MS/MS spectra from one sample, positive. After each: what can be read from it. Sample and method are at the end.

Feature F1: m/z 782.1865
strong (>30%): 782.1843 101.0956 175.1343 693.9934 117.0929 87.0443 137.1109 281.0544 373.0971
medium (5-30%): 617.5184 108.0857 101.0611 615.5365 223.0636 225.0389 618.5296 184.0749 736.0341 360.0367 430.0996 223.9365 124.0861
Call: By mass alone: 87.0443 C4H7O2+. Observed at 9.0 min.

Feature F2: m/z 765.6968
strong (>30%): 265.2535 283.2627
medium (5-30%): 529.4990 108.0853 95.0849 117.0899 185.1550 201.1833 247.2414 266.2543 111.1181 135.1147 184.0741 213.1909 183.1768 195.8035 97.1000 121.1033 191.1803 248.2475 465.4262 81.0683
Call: Ion formula probably C48H93O6+. Observed at 9.6 min.
Peak formulas, by exact mass: 95.0849 C7H11+ | 184.0741 C9H12O4+• | 191.1803 C14H23+ | 247.2414 C18H31+ | 265.2535 C18H33O+ | 283.2627 C18H35O2+

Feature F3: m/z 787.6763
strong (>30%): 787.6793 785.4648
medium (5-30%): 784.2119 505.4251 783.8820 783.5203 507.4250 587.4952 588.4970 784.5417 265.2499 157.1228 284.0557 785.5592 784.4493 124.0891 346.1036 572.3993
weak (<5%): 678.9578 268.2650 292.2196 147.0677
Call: By mass alone: 157.1228 C9H17O2+. Observed at 9.9 min.

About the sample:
Organism: Homo sapiens
Mass spectrometer: maXis
Study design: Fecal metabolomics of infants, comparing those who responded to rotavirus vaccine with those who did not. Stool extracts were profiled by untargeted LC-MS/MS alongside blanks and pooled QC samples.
Material: stool
Clinical group: rotavirus vaccine responder
Cesarean delivery: No
Treatment: antibiotic use: <1 week
Extract: 90% ethanol
Dataset: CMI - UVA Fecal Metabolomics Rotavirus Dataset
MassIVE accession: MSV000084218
